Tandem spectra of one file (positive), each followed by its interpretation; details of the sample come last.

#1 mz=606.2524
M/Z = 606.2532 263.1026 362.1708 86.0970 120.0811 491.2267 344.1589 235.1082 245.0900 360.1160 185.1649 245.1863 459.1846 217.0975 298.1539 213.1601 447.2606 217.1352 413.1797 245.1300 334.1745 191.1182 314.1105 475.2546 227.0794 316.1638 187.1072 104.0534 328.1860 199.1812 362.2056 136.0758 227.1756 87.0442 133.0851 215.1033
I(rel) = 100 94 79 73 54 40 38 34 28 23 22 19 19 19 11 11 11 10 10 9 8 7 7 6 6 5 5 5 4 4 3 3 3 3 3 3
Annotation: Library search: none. No confident formula. Low-mass fragments fit 120.0811 C8H10N+, 86.0970 C5H12N+. Possible markers: 120.0811 (phenylalanine immonium), 86.0970 (leucine or isoleucine immonium). Eluted at 5.4 min.

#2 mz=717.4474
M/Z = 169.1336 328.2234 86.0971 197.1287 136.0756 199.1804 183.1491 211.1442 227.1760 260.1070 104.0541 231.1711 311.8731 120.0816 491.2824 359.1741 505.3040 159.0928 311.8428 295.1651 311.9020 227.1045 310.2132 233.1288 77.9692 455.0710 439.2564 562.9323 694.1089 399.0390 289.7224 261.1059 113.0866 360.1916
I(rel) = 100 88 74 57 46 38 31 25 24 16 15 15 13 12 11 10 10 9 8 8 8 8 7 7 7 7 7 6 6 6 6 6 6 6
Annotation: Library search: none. No confident formula. Low-mass fragments fit 159.0928 C10H11N2+, 120.0816 C8H10N+, 86.0971 C5H12N+. Possible markers: 86.0971 (leucine or isoleucine immonium). Eluted at 5.5 min.

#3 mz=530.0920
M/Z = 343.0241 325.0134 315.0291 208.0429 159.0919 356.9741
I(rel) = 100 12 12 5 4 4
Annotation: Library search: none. Ranked ion formulas (unconfirmed): C22H24BrF3N3O4+, score 0.10. Eluted at 5.5 min.

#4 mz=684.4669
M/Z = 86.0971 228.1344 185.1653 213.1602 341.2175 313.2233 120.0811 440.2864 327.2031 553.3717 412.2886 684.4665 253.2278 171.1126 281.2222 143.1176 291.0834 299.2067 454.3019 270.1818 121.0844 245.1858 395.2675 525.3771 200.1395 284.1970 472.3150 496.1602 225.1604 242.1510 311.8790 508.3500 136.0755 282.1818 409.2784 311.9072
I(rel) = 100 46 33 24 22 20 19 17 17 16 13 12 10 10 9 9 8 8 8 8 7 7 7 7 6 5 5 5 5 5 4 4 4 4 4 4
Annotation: Ion C33H62N7O8+, likely [M+H]+ of C33H61N7O8; structure open. This scan alone may not settle the call. Eluted at 5.5 min.
Peaks: 684.4665: C33H62N7O8+ (precursor) | 553.3717: C27H49N6O6+ (loss of C6H13NO2) | 525.3771: C26H49N6O5+ (loss of C7H13NO3) | 508.3500: C26H46N5O5+ (loss of C7H16N2O3) | 472.3150: C22H42N5O6+ | 412.2886: C15H38N7O6+ | 395.2675: C20H35N4O4+ | 341.2175: C15H33O8+ | 284.1970: C14H26N3O3+ | 282.1818: C14H24N3O3+ | 270.1818: C13H24N3O3+ | 253.2278: C15H29N2O+ | 242.1510: C11H20N3O3+ | 228.1344: C10H18N3O3+ | 225.1604: C12H21N2O2+ | 213.1602: C11H21N2O2+ | 200.1395: C9H18N3O2+ | 185.1653: C10H21N2O+ | 171.1126: C8H15N2O2+ | 143.1176: C7H15N2O+ | 136.0755: C8H10NO+ | 120.0811: C8H10N+ | 86.0971: C5H12N+

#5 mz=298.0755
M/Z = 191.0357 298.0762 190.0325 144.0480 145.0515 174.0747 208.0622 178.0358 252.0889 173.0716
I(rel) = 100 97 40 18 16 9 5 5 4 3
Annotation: Ion C14H12N5OS+, likely [M+H]+ of C14H11N5OS; structure open. Eluted at 5.6 min.
Candidates for C14H11N5OS [M+H]+, with the chance of each: 0.11 CC#CC1CNC(=O)N1c1nc2c(ccc3nccn32)s1 | 0.09 CC#CC1CNC(=O)N1c1nc2c(ccc3[nH]cnc32)s1 | 0.07 CC#CC1CNC(=O)N1c1nc2c(ccc3[nH]ncc32)s1 | 0.73 other
Peaks: 298.0762: C14H12N5OS+ (precursor) | 208.0622: C11H6N5+ (loss of C3H6OS) | 190.0325: C10H8NOS+ (loss of C4H4N4) | 145.0515: C7H5N4+ (loss of C7H7NOS)

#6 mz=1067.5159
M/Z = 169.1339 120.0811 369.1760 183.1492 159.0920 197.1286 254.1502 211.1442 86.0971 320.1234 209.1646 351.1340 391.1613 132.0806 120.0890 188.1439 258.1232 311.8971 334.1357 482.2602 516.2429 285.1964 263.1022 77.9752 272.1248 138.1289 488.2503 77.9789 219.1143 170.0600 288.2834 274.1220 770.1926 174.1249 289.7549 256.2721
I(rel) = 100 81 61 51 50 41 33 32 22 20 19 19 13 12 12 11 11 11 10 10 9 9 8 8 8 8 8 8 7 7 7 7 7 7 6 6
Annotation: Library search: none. No confident formula. Low-mass fragments fit 159.0920 C10H11N2+, 138.1289 C9H16N+, 132.0806 C9H10N+, 120.0811 C8H10N+, 86.0971 C5H12N+. Possible markers: 159.0920 (tryptophan immonium), 120.0811 (phenylalanine immonium), 86.0971 (leucine or isoleucine immonium). Eluted at 5.7 min.

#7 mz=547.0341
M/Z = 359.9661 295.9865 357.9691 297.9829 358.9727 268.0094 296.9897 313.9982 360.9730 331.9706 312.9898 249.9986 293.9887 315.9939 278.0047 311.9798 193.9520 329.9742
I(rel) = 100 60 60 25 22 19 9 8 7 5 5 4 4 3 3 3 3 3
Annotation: Reads as inorganic or metal-containing ion. Eluted at 5.7 min.

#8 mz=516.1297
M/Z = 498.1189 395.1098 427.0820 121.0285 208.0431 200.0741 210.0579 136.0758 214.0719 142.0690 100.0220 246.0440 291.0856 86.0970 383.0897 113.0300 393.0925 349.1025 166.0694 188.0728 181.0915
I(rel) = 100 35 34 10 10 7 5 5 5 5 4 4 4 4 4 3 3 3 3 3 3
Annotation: Ion C21H30N3O6S3+, likely [M+H]+ of C21H29N3O6S3; structure open. Class: Carboxylic acids and derivatives. Eluted at 5.9 min.
Peaks: 498.1189: C21H28N3O5S3+ (loss of H2O) | 427.0820: C18H23N2O4S3+ (loss of C3H7NO2) | 395.1098: C18H23N2O4S2+ (loss of C3H7NO2S) | 208.0431: C10H10NO2S+ | 200.0741: C9H14NO2S+ | 142.0690: C7H12NS+ | 136.0758: C8H10NO+ | 121.0285: C7H5O2+ | 100.0220: C4H6NS+

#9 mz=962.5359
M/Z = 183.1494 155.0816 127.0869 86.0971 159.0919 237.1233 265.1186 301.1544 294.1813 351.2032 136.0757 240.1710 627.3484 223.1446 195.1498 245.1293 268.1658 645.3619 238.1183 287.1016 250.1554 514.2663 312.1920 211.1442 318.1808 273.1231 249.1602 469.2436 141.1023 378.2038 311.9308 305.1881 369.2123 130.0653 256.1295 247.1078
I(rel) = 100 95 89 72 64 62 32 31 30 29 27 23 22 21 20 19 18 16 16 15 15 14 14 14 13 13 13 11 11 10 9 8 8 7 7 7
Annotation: Ion C49H72N9O11+, likely [M+H]+ of C49H71N9O11; structure open. Eluted at 5.9 min.
Peaks: 318.1808: C13H20N9O+ | 312.1920: C15H26N3O4+ | 305.1881: C17H25N2O3+ | 294.1813: C15H24N3O3+ | 287.1016: C11H11N8O2+ | 273.1231: C13H15N5O2+• | 268.1658: C13H22N3O3+ | 265.1186: C13H17N2O4+ | 256.1295: C11H18N3O4+ | 250.1554: C13H20N3O2+ | 249.1602: C14H21N2O2+ | 247.1078: C13H15N2O3+ | 245.1293: C14H17N2O2+ | 240.1710: C12H22N3O2+ | 238.1183: C9H14N6O2+• | 223.1446: C12H19N2O2+ | 211.1442: C11H19N2O2+ | 195.1498: C11H19N2O+ | 183.1494: C10H19N2O+ | 159.0919: C10H11N2+ | 155.0816: C7H11N2O2+ | 141.1023: C7H13N2O+ | 136.0757: C8H10NO+ | 130.0653: C9H8N+ | 127.0869: C6H11N2O+ | 86.0971: C5H12N+

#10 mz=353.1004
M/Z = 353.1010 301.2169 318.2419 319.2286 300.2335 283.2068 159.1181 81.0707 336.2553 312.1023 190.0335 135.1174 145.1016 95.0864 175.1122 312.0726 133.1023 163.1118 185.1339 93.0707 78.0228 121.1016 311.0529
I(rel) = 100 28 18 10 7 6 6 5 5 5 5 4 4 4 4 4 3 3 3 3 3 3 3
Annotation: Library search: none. No confident formula. Low-mass fragments fit 159.1181 C12H15+, 145.1016 C11H13+, 135.1174 C10H15+, 133.1023 C10H13+, 121.1016 C9H13+, 95.0864 C7H11+, 93.0707 C7H9+, 81.0707 C6H9+. Eluted at 7.0 min.

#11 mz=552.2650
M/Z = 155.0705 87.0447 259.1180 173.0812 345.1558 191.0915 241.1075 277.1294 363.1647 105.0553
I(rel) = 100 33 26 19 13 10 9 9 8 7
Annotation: Likely CC(O)CC(=O)OC(C)CC(=O)OC(C)CC(=O)OC(C)CC(=O)OC(C)CC(=O)OC(C)CC(=O)O (C24H38O13, [M+NH4]+). Class: Carboxylic acids and derivatives. Eluted at 7.0 min.
Candidates for C24H38O13 [M+NH4]+, with the chance of each: 0.76 CC(O)CC(=O)OC(C)CC(=O)OC(C)CC(=O)OC(C)CC(=O)OC(C)CC(=O)OC(C)CC(=O)O | 0.24 other
Peaks: 363.1647: C16H27O9+ (loss of C8H15NO4) | 345.1558: C16H25O8+ | 277.1294: C12H21O7+ | 259.1180: C12H19O6+ | 241.1075: C12H17O5+ | 191.0915: C8H15O5+ | 173.0812: C8H13O4+ | 155.0705: C8H11O3+ | 105.0553: C4H9O3+ | 87.0447: C4H7O2+

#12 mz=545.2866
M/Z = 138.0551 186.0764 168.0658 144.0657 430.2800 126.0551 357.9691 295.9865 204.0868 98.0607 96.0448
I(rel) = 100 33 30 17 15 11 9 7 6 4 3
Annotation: Ion C22H46N2O11P+, likely [M+NH4]+ of C22H42NO11P; structure open. Eluted at 7.0 min.
Candidates for C22H42NO11P [M+NH4]+, with the chance of each: 0.28 CCCCCCCCCCCC(O)CC(=O)OC1C(O)C(CO)OC(OP(=O)(O)O)C1NC(C)=O | 0.72 other
Peaks: 204.0868: C8H14NO5+ | 186.0764: C8H12NO4+ | 168.0658: C8H10NO3+ | 144.0657: C6H10NO3+ | 138.0551: C7H8NO2+ | 126.0551: C6H8NO2+ | 98.0607: C5H8NO+

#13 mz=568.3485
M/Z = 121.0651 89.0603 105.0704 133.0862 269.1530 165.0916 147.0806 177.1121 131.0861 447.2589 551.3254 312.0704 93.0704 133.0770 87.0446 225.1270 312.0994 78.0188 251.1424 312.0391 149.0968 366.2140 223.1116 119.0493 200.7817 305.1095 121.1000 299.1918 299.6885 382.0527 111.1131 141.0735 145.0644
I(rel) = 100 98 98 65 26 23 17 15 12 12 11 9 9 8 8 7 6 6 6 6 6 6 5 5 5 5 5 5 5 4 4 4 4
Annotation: Ion C30H50NO9+, likely [M+NH4]+ of C30H46O9; structure open. Eluted at 7.5 min.
Candidates for C30H46O9 [M+NH4]+, with the chance of each: 0.10 CC(c1ccccc1)c1ccc(OCCOCCOCCOCCOCCOCCOCCOCCO)cc1 (in silico) | 0.90 other
Peaks: 551.3254: C30H47O9+ (loss of NH3) | 447.2589: C22H39O9+ (loss of C8H11N) | 366.2140: C16H32NO8+ | 223.1116: C16H15O+ | 177.1121: C8H17O4+ | 165.0916: C10H13O2+ | 149.0968: C10H13O+ | 147.0806: C10H11O+ | 145.0644: C10H9O+ | 133.0862: C6H13O3+ | 131.0861: C10H11+ | 121.0651: C8H9O+ | 119.0493: C8H7O+ | 105.0704: C8H9+ | 93.0704: C7H9+ | 89.0603: C4H9O2+ | 87.0446: C4H7O2+

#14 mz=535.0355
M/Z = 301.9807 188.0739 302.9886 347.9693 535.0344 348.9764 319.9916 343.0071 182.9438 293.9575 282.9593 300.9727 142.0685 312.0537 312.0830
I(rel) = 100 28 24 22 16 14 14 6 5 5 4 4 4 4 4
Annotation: Reads as inorganic or metal-containing ion. Eluted at 7.7 min.

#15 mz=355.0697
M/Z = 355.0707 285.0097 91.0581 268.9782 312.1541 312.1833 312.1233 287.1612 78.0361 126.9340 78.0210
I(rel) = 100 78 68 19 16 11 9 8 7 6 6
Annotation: Reads as siloxane background ion. Eluted at 8.9 min.

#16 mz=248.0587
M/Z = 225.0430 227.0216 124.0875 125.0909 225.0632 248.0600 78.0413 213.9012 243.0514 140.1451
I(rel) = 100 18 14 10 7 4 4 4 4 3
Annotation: Reads as siloxane background ion. Eluted at 8.9 min.

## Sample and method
Source: Escherichia coli
Acquired on: Q Exactive
Sample metadata: strain: Nissle; material: culture extract; method: with iron addition; treatment: domoic acid
Dataset: 01212021 Chelomics-versus-native-metabolomics benchmarking data
